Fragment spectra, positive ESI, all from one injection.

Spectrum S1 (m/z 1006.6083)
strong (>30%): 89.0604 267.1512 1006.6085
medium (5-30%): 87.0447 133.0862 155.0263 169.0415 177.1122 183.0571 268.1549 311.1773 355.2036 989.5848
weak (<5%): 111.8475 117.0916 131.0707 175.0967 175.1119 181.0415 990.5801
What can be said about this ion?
Neutral losses: NH3 to 989.5848. By mass alone: 89.0604 C4H9O2+, 87.0447 C4H7O2+. Possible markers: 89.0604 (polyethylene glycol unit). Observed at 157 s.

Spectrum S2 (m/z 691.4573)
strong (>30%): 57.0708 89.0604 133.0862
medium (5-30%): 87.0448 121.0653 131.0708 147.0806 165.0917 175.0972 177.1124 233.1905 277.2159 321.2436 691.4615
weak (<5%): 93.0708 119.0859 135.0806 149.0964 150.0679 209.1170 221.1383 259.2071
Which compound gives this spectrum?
Tentatively Octoxynol-11, CC(C)(C)CC(C)(C)c1ccc(OCCOCCOCCOCCOCCOCCOCCOCCOCCOCCOCCO)cc1 (C36H66O12, [M+H]+). Class: Benzene and substituted derivatives. (p = 0.53). Observed at 162 s.
Possible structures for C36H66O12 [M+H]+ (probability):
Octoxynol-11, CC(C)(C)CC(C)(C)c1ccc(OCCOCCOCCOCCOCCOCCOCCOCCOCCOCCOCCO)cc1 (0.53)
CCCCCCCCc1ccc(OCCOCCOCCOCCOCCOCCOCCOCCOCCOCCOCCO)cc1 (0.05)
something else (0.42)

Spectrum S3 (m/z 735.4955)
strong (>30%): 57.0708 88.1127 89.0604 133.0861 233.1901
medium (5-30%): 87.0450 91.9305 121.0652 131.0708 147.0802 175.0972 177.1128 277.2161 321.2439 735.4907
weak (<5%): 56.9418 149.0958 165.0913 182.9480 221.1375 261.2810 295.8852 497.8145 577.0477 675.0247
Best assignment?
Tentatively CC(C)(C)CC(C)(C)c1ccc(OCCOCCOCCOCCOCCOCCOCCOCCOCCOCCOCCOCCO)cc1 (C38H70O13, [M+H]+). (p = 0.52). Observed at 161 s.
Possible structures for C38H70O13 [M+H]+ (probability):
CC(C)(C)CC(C)(C)c1ccc(OCCOCCOCCOCCOCCOCCOCCOCCOCCOCCOCCOCCO)cc1 (0.52)
CCCCCCCCc1ccc(OCCOCCOCCOCCOCCOCCOCCOCCOCCOCCOCCOCCO)cc1 (0.06)
something else (0.42)

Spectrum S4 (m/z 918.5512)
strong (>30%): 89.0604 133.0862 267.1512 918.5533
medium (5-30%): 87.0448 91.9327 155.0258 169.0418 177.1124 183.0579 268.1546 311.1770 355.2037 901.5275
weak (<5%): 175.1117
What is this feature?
Neutral losses: NH3 to 901.5275. By mass alone: 89.0604 C4H9O2+, 87.0448 C4H7O2+. Possible markers: 89.0604 (polyethylene glycol unit). Observed at 159 s.

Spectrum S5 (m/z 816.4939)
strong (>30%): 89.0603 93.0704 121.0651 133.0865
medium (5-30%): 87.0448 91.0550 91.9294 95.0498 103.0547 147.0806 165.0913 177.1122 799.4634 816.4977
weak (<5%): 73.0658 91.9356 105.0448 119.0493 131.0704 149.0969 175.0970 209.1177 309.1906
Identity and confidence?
Likely formula C38H70O17 ([M+NH4]+, ion C38H74NO17+). (p = 0.76). Observed at 153 s.
Possible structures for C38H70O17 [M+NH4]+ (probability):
OCCOCCOCCOCCOCCOCCOCCOCCOCCOCCOCCOCCOCCOCCOCCOCCOc1ccccc1 (in silico) (0.21)
something else (0.79)

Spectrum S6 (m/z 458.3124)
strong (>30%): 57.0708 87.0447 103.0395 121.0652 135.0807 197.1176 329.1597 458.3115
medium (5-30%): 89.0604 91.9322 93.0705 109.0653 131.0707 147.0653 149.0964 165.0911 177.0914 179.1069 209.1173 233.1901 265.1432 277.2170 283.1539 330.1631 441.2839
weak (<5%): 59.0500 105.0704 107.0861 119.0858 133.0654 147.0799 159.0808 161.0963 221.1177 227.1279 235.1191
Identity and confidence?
Assigned ions: 329.1597 C16H25O7+, 103.0395 C4H7O3+. Likely formula C24H40O7 ([M+NH4]+, ion C24H44NO7+). (p = 0.82). Observed at 162 s.
Possible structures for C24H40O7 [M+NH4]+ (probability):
CC(C)(C)CC(C)(C)c1ccc(OCCOCCOCCOCCOCC(=O)O)cc1 (in silico) (0.12)
CCCCCC(C)(C)c1ccc(OCCOCCOCCOCCOCC(=O)O)cc1 (0.10)
something else (0.78)

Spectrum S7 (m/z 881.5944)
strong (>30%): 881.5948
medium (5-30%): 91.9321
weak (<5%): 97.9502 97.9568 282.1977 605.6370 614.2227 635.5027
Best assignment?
Best ion formula, uncertain: C44H85N2O15+. Another ion of the same compound would help confirm this. Observed at 154 s.

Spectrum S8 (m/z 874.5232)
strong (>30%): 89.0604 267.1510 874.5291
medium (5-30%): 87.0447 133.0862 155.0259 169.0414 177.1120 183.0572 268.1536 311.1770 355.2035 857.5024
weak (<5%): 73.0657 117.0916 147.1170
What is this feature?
By mass alone: 89.0604 C4H9O2+, 87.0447 C4H7O2+. Possible markers: 89.0604 (polyethylene glycol unit). Observed at 160 s.

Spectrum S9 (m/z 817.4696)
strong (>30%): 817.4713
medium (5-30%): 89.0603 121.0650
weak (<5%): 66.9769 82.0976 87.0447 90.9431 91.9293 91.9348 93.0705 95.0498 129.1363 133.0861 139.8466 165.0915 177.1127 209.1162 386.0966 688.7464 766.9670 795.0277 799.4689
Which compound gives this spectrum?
Likely formula C40H74O14 ([M+K]+, ion C40H74KO14+). Another ion of the same compound would help confirm this. (p = 0.85). Observed at 156 s.

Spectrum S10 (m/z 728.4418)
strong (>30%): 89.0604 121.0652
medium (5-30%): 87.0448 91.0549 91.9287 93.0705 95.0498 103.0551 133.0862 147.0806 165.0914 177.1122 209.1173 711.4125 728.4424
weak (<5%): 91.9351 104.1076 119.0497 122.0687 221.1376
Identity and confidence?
Assigned ions: 165.0914 C10H13O2+, 133.0862 C6H13O3+, 121.0652 C8H9O+, 89.0604 C4H9O2+. Tentatively OCCOCCOCCOCCOCCOCCOCCOCCOCCOCCOCCOCCOCCOCCOc1ccccc1 (C34H62O15, [M+NH4]+). (p = 0.63). Observed at 155 s.
Possible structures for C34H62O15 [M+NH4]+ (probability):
OCCOCCOCCOCCOCCOCCOCCOCCOCCOCCOCCOCCOCCOCCOc1ccccc1 (0.63)
something else (0.37)

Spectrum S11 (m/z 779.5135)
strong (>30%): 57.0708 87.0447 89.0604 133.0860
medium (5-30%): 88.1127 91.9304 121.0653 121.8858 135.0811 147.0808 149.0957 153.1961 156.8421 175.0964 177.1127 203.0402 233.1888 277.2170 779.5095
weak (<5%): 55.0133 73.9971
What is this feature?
Fragments: 133.0860 C6H13O3+, 89.0604 C4H9O2+. Tentatively Triton X-100.13, CC(C)(C)CC(C)(C)c1ccc(OCCOCCOCCOCCOCCOCCOCCOCCOCCOCCOCCOCCOCCO)cc1 (C40H74O14, [M+H]+). (p = 0.53). Observed at 158 s.
Possible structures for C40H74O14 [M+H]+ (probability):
Triton X-100.13, CC(C)(C)CC(C)(C)c1ccc(OCCOCCOCCOCCOCCOCCOCCOCCOCCOCCOCCOCCOCCO)cc1 (0.53)
CCCCCCCCc1ccc(OCCOCCOCCOCCOCCOCCOCCOCCOCCOCCOCCOCCOCCO)cc1 (0.05)
something else (0.42)

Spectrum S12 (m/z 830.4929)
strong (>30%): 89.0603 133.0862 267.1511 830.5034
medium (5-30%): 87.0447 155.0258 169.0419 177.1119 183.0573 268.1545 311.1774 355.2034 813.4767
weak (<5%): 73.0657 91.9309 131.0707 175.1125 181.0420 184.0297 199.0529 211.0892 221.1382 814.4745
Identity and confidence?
By mass alone: 89.0603 C4H9O2+, 87.0447 C4H7O2+. Possible markers: 89.0603 (polyethylene glycol unit). Observed at 163 s.

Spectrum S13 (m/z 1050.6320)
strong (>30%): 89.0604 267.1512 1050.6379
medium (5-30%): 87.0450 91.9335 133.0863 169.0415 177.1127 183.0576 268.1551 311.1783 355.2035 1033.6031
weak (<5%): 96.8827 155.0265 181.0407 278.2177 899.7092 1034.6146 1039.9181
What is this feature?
By mass alone: 89.0604 C4H9O2+, 87.0450 C4H7O2+. Possible markers: 89.0604 (polyethylene glycol unit). Observed at 156 s.

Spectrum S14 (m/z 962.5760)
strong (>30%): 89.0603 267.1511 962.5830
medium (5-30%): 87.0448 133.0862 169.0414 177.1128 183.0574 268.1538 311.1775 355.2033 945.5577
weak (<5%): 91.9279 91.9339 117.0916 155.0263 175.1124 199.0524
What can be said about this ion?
Neutral losses: NH3 to 945.5577. By mass alone: 89.0603 C4H9O2+, 87.0448 C4H7O2+. Possible markers: 89.0603 (polyethylene glycol unit). Observed at 158 s.

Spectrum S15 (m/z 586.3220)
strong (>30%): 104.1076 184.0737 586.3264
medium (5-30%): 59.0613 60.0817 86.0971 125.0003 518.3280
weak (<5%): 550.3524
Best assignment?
By mass alone: 104.1076 C5H14NO+, 86.0971 C5H12N+, 60.0817 C3H10N+, 59.0613 C2H7N2+. Possible markers: 104.1076 (choline). Tentative formulas, best first: C30H44N5O7+ 0.09. Observed at 159 s.

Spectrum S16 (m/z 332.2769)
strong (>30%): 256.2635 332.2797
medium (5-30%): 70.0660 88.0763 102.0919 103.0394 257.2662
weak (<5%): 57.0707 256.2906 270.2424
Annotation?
Best ion formula, uncertain: C18H38NO4+. (p = 0.73). Observed at 161 s.

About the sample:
Source: Homo sapiens
Instrument: Q-Exactive
Preparation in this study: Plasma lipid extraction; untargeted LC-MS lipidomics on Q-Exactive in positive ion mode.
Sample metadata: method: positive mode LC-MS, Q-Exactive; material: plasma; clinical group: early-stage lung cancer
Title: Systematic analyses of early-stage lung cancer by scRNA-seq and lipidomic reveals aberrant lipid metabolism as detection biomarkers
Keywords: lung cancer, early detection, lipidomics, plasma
